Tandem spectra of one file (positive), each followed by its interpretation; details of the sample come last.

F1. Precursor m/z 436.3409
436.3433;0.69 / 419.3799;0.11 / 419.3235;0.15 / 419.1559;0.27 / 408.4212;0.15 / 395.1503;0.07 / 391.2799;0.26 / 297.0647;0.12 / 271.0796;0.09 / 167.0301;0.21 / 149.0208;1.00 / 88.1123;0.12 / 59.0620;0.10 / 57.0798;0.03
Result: Tentative composition C26H46NO4+. The call may need more than this one scan. Some main peaks are unassigned, so the spectrum may be mixed. RT 5.3 min.

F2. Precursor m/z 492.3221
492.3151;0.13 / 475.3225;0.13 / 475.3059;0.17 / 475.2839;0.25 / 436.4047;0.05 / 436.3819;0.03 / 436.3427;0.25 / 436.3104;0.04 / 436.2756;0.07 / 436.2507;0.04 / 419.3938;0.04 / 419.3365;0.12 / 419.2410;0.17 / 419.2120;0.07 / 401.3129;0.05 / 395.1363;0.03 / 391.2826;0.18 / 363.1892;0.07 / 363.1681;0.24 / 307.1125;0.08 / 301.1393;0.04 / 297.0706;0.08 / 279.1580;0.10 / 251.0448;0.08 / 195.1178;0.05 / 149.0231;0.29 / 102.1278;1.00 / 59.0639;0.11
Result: Low-mass fragments fit 102.1278 C6H16N+. Candidate ion formulas, none certain: C30H42N3O3+ (52% of fragment height). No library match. RT 5.3 min.

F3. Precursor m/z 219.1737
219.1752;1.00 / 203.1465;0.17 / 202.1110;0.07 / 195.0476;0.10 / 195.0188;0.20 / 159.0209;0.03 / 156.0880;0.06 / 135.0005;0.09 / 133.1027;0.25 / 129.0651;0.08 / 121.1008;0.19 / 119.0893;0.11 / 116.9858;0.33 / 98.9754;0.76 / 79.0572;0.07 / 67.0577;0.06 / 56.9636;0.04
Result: Tentative composition C15H23O+. The call may need more than this one scan. Some main peaks are unassigned, so the spectrum may be mixed. RT 5.3 min.

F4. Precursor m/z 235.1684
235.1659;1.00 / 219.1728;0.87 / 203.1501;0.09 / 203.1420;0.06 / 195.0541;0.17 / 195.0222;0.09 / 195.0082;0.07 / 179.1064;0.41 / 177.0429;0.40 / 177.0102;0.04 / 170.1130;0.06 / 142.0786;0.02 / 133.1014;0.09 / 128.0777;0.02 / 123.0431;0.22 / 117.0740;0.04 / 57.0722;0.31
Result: Losses from the precursor: C4H8 to 179.1064. Low-mass fragments fit 133.1014 C10H13+. Formula: undetermined. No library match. RT 5.3 min.

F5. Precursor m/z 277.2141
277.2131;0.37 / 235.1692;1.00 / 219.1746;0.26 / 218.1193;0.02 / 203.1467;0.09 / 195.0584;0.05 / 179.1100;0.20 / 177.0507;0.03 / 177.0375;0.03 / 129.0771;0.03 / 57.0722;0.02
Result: C18H29O2+; most likely C18H28O2 as [M+H]+. No structure assigned. A better scan would help confirm this. Confidence 0.78. RT 5.3 min.
Peak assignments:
  277.2131: C18H29O2+ precursor
  235.1692: C15H23O2+ (C3H6 lost)
  219.1746: C15H23O+ (C3H6O lost)

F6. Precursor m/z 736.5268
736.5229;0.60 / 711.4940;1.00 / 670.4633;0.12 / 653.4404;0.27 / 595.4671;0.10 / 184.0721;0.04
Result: Tentative composition C42H75NO7P+. A better scan would help confirm this. Some main peaks are unassigned, so the spectrum may be mixed. RT 5.3 min.

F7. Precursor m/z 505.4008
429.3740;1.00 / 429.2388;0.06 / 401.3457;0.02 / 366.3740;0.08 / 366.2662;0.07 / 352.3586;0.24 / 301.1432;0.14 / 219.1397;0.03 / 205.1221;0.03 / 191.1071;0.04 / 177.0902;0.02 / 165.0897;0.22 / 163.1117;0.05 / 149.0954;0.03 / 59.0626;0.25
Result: Candidate ion formulas, none certain: C30H53N2O4+ (53% of fragment height). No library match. RT 5.4 min.

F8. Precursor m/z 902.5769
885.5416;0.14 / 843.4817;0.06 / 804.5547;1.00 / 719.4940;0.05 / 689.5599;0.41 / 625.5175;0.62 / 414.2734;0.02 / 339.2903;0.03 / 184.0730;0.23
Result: Tentative composition C47H85NO13P+. A better scan would help confirm this. Confidence 0.89. RT 5.4 min.
Peak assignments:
  184.0730: C5H15NO4P+

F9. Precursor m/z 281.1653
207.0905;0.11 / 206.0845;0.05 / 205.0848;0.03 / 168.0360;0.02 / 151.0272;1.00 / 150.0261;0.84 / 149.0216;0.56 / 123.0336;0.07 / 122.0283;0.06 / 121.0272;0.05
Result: Ion formula C16H23O4+; adduct and structure open. The selected precursor is its M+2 isotope peak. RT 5.4 min.

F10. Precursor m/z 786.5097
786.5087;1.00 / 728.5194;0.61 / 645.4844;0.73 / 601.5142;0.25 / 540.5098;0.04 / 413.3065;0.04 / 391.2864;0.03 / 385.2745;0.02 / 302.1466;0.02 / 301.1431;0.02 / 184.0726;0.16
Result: Tentative composition C42H75NO10P+. The selected precursor is its M+2 isotope peak. Confidence 0.61. RT 5.4 min.

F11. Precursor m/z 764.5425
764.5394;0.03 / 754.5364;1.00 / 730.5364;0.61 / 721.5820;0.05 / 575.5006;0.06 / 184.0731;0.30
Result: Tentative composition C40H79NO10P+. Some main peaks are unassigned, so the spectrum may be mixed. RT 5.5 min.

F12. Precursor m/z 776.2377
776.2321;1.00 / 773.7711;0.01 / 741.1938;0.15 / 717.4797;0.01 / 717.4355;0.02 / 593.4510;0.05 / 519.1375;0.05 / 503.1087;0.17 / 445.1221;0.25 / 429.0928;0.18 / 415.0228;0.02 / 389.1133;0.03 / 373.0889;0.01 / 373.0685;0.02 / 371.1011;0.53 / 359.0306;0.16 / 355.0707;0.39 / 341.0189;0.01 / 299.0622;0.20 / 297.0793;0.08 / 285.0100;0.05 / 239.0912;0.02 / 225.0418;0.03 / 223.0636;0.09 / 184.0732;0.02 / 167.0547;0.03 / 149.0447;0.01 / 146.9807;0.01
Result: Reads as siloxane background ion. Confidence 0.95. RT 5.5 min.

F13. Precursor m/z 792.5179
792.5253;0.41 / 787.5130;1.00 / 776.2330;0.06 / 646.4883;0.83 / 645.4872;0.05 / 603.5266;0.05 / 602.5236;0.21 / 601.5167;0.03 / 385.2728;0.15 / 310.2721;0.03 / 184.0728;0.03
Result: Tentative composition C44H75NO9P+. RT 5.5 min.

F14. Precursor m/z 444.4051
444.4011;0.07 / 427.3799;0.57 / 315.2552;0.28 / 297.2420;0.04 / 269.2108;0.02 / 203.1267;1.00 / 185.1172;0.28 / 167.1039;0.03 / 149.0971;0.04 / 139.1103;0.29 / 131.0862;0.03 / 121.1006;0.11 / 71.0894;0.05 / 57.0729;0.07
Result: Tentative composition C26H54NO4+. A better scan would help confirm this. Confidence 0.83. RT 5.6 min.
Peak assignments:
  444.4011: C26H54NO4+ precursor
  427.3799: C26H51O4+ (NH3 lost)
  203.1267: C10H19O4+
  185.1172: C10H17O3+
  121.1006: C9H13+
Candidates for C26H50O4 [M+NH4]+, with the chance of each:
  0.15 Dioctyl sebacate, CCCCCCCCOC(=O)CCCCCCCCC(=O)OCCCCCCCC
  0.04 10-O-octan-2-yl 1-O-octyl decanedioate, CCCCCCCCOC(=O)CCCCCCCCC(=O)OC(C)CCCCCC
  0.03 dioctan-2-yl decanedioate, CCCCCCC(C)OC(=O)CCCCCCCCC(=O)OC(C)CCCCCC
  0.78 not listed

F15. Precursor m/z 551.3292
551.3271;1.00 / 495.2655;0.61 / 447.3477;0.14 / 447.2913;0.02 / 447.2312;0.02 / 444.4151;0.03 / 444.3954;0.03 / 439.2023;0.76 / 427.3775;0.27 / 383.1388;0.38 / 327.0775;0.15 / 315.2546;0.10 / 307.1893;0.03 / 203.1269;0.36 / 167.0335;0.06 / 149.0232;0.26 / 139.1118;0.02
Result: Tentatively bis(2,4-ditert-butylphenyl) phenyl phosphate, CC(C)(C)c1ccc(OP(=O)(Oc2ccccc2)Oc2ccc(C(C)(C)C)cc2C(C)(C)C)c(C(C)(C)C)c1 (C34H47O4P, [M+H]+). Likely class: Organic phosphoric acids and derivatives. Confidence 0.51. RT 5.6 min.
Peak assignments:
  551.3271: C34H48O4P+ precursor
  495.2655: C30H40O4P+ (C4H8 lost)
  439.2023: C26H32O4P+ (C8H16 lost)
  383.1388: C22H24O4P+ (C12H24 lost)
  327.0775: C18H16O4P+
Candidates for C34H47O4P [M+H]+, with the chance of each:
  0.51 bis(2,4-ditert-butylphenyl) phenyl phosphate, CC(C)(C)c1ccc(OP(=O)(Oc2ccccc2)Oc2ccc(C(C)(C)C)cc2C(C)(C)C)c(C(C)(C)C)c1
  0.49 not listed

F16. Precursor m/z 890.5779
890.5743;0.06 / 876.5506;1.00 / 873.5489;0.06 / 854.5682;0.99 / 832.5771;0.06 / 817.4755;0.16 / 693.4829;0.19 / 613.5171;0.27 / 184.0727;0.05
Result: Tentative composition C46H85NO13P+. A better scan would help confirm this. RT 5.6 min.

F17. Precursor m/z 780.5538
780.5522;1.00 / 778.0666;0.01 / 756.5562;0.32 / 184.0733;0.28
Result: Tentative composition C44H79NO8P+. RT 5.6 min.

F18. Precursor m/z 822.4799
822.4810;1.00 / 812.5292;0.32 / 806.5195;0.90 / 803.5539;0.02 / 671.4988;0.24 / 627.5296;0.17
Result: Tentative composition C48H69KN3O6+. This ion alone may not settle the call. RT 5.7 min.

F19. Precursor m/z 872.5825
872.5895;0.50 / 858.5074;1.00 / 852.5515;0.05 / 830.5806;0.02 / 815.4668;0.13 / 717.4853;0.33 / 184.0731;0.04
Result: Tentative composition C50H83NO9P+. This ion alone may not settle the call. Some main peaks are unassigned, so the spectrum may be mixed. RT 5.7 min.

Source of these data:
Organism or sample type: Mus musculus
Run details: time: 1 year old; genotype: Abca1/Abcg1 double knockout, rod specific; material: retinal tissue
Title: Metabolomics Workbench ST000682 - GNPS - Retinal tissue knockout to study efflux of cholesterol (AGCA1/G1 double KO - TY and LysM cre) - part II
